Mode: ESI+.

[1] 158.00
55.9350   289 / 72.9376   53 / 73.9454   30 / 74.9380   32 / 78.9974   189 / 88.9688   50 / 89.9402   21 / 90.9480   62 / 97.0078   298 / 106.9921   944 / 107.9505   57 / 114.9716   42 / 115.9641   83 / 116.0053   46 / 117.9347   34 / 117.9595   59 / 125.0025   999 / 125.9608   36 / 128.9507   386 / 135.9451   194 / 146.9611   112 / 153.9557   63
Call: Reads as inorganic or metal-containing ion. Estimated probability 0.80. tR 169 s.

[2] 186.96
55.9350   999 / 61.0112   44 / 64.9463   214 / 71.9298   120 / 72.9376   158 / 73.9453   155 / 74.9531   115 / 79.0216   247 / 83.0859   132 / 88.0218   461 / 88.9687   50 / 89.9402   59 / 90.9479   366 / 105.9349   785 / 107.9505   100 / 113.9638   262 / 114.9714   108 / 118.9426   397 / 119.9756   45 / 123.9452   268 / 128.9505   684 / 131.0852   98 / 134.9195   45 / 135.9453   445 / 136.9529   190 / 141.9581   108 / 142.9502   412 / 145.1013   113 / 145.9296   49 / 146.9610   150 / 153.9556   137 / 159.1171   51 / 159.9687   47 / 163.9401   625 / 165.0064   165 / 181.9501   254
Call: Reads as inorganic or metal-containing ion. Estimated probability 0.80. tR 168 s.

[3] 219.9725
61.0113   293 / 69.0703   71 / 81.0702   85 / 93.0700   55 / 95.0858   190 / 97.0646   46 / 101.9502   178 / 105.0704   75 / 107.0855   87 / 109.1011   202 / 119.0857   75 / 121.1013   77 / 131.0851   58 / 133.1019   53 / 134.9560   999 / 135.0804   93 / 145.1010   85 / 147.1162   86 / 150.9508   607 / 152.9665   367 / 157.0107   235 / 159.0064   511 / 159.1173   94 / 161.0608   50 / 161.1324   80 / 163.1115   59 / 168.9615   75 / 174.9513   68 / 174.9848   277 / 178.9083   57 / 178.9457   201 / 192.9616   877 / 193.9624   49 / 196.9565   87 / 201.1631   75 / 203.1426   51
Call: Probably not a sample metabolite as such: iron adduct ion, FeC5H10NO3S+. Estimated probability 0.78. tR 168 s.

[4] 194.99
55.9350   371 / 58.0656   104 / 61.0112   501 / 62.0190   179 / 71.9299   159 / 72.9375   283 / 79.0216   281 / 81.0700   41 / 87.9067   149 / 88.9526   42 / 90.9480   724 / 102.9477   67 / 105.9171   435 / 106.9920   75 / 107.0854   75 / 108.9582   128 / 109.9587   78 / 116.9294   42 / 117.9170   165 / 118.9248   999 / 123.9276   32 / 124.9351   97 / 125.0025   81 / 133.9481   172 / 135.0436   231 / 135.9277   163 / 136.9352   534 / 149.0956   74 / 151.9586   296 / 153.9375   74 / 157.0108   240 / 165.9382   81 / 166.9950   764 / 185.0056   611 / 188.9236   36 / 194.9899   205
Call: Reads as inorganic or metal-containing ion. Estimated probability 0.80. tR 169 s.

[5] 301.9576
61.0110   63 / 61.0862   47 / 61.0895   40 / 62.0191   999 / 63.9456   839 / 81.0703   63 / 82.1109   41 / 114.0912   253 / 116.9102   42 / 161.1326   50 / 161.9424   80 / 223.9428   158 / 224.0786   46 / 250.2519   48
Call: Reads as inorganic or metal-containing ion. A better scan would help confirm this. Estimated probability 0.78. tR 169 s.

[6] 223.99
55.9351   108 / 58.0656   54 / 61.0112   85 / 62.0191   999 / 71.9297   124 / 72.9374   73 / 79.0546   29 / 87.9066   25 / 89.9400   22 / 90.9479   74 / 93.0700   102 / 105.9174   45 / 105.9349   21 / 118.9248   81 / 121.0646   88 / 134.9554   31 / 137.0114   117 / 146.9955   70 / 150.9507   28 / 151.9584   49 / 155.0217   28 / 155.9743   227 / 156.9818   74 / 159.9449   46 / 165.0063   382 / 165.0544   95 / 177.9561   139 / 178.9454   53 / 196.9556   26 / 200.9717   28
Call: Probably not a sample metabolite as such: iron adduct ion, FeC10H9ONa+. A better scan would help confirm this. Estimated probability 0.89. tR 168 s.

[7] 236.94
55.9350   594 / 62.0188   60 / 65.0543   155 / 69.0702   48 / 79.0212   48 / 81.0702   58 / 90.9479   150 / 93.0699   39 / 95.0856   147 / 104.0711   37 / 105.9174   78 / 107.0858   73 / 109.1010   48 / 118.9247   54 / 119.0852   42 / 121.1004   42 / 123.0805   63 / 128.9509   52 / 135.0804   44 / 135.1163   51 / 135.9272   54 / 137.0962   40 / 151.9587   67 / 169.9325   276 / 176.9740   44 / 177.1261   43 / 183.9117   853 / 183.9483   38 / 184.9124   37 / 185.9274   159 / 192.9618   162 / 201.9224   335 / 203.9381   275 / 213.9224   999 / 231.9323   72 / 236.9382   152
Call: Reads as inorganic or metal-containing ion. Estimated probability 0.80. tR 168 s.

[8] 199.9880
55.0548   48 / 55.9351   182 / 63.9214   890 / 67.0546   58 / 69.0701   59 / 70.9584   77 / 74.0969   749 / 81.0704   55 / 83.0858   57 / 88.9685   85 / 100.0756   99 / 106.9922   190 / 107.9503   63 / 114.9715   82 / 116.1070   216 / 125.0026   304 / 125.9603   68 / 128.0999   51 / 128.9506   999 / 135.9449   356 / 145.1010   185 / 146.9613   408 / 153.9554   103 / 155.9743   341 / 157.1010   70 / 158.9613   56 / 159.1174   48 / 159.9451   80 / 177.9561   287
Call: Probably not a sample metabolite as such: iron adduct ion, FeC5H8N2O3+. Estimated probability 0.96. tR 169 s.

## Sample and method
Organism or sample type: Euphorbiaceae
Instrument: Q-Exactive Plus
Preparation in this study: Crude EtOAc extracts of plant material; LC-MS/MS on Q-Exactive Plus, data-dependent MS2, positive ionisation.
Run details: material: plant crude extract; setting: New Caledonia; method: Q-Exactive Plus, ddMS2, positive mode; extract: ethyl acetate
Title: New Caledonian Euphorbiaceae part2
